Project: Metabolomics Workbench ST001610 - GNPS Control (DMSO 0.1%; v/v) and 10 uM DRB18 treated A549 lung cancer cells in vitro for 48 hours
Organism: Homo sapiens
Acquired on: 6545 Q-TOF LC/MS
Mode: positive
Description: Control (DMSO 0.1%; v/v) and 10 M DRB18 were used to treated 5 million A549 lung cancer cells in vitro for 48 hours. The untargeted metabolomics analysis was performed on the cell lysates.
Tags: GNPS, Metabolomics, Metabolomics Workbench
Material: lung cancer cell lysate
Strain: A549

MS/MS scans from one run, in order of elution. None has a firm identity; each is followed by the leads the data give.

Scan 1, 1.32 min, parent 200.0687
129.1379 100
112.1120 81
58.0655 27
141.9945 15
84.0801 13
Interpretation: Fragments with one fitting formula: 58.0655 C3H8N+. No confident formula. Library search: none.

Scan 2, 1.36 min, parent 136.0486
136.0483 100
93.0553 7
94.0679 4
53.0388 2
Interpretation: Tentative composition C4H7N3NaO+. This ion alone may not settle the call.

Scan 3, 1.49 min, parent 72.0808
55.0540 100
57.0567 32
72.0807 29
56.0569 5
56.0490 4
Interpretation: Ion formula C4H10N+; adduct and structure open. (p = 0.92).
Peak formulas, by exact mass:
55.0540 = C4H7+ (NH3 lost)
72.0807 = C4H10N+ (precursor)

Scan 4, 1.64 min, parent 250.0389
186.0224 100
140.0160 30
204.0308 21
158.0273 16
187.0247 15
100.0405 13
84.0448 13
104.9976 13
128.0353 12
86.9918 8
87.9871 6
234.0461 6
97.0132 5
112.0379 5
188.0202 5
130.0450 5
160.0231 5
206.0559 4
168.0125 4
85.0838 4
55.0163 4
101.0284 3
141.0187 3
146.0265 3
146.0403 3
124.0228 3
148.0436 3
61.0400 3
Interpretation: Ion C8H12NO6S+, likely [M+H]+ of C8H11NO6S; structure open. Likely class: Carboxylic acids and derivatives. This scan alone may not settle the call. (p = 0.85).
Possible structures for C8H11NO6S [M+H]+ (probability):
41% 2-(2-carboxyethyl)-1,3-thiazolidine-2,4-dicarboxylic acid, O=C(O)CCC1(C(=O)O)NC(C(=O)O)CS1
5% O=C(O)CC(C(=O)O)C1NC(C(=O)O)CS1 (in silico)
54% other
Peak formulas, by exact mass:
84.0448 = C4H6NO+
97.0132 = CH5O5+
140.0160 = C6H6NOS+
158.0273 = C6H8NO2S+ (C2H4O4 lost)
160.0231 = C5H6NO5+ (C3H6OS lost)
186.0224 = C7H8NO3S+ (CH2O2 + H2O lost)

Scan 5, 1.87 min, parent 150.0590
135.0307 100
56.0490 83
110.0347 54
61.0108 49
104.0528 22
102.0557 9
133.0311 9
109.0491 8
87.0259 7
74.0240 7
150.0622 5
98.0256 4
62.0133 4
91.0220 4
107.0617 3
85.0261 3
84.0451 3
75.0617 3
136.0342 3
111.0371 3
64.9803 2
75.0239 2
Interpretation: C5H11NO2S, seen as [M+H]+; assigned to Methionine, CSCCC(N)C(=O)O. Much of the strong signal is not assigned to this ion.

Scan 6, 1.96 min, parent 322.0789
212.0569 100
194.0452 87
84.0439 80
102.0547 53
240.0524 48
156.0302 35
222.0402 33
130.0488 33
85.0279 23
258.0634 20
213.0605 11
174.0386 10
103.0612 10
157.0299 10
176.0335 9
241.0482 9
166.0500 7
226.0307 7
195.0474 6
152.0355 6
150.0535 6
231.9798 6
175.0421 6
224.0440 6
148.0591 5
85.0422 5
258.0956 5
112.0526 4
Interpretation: Fragments with one fitting formula: 102.0547 C4H8NO2+, 85.0279 C4H5O2+, 84.0439 C4H6NO+. Often a marker: 84.0439 (glutamate or glutamine fragment); isomers are possible. No confident formula. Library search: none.

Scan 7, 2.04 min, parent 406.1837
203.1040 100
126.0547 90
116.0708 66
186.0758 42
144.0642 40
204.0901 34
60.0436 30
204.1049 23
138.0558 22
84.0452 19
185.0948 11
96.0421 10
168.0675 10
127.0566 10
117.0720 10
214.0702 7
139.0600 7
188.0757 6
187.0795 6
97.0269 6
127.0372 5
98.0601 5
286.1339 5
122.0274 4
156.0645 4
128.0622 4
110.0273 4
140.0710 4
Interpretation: Ion C16H28N3O9+, likely [M+H]+ of C16H27N3O9; structure open. (p = 0.94).
Possible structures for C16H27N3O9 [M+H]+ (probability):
21% CC(=O)NC1C(OCC(N)C(=O)N2CCCC2C(=O)O)OC(CO)C(O)C1O (in silico)
79% other
Peak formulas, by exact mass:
60.0436 = C2H6NO+
84.0452 = C4H6NO+
98.0601 = C5H8NO+
116.0708 = C5H10NO2+
126.0547 = C6H8NO2+
138.0558 = C7H8NO2+
156.0645 = C7H10NO3+
168.0675 = C11H8N2+•
185.0948 = C11H11N3+•
186.0758 = C8H12NO4+
204.0901 = C11H12N2O2+•
214.0702 = C9H12NO5+

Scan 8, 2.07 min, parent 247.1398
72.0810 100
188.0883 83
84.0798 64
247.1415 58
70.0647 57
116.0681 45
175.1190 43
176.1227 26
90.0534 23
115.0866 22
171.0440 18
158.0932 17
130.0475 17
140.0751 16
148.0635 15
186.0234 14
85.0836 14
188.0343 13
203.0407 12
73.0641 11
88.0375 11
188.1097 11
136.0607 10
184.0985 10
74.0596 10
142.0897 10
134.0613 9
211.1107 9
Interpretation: Fragments with one fitting formula: 115.0866 C5H11N2O+, 74.0596 C3H8NO+, 72.0810 C4H10N+, 70.0647 C4H8N+. Often a marker: 70.0647 (proline immonium); isomers are possible. No confident formula. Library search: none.
